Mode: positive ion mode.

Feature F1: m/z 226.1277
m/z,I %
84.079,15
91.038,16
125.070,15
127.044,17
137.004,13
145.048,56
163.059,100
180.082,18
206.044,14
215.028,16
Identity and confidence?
Tentatively Eleutheroside C, CCOC1OC(CO)C(O)C(O)C1O or a related isomer (C8H16O6, [M+NH4]+). Retention time: 0.4 min.

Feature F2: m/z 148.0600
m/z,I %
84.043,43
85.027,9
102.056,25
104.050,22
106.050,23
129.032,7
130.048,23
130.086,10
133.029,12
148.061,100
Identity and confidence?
Composition C5H10NO4+; not identified further. A better scan would help confirm this. Retention time: 0.3 min.

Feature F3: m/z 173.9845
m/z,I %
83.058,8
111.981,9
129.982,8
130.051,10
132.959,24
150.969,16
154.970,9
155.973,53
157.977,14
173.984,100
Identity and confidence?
Tentative composition C5H4NO4S+. A better scan would help confirm this. Retention time: 0.4 min.

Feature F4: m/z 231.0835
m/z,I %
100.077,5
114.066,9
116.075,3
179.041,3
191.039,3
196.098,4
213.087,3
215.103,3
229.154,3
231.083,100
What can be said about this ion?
Small ions: 114.066 C4H8N3O+. Retention time: 0.3 min.

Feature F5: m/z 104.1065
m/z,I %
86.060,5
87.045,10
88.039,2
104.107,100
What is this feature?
Tentative composition C5H14NO+. A better scan would help confirm this. Retention time: 0.3 min.

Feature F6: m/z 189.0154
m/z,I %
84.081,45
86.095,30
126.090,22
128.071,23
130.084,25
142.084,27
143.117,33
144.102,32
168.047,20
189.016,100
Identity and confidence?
No confident match or formula. Retention time: 0.3 min.

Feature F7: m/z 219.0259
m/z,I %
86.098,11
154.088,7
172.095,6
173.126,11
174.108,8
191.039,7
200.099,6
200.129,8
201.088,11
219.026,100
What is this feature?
Reads as inorganic or metal-containing ion. A better scan would help confirm this. Retention time: 0.3 min.

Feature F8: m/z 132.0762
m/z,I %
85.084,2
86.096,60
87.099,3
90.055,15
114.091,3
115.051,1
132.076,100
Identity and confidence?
Tentative composition C4H10N3O2+. Retention time: 0.3 min.

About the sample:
Species: Mus musculus
Acquired on: maXis
Preparation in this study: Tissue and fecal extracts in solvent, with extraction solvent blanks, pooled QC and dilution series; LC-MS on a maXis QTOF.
Dataset: CalTech murine model autism study
Repository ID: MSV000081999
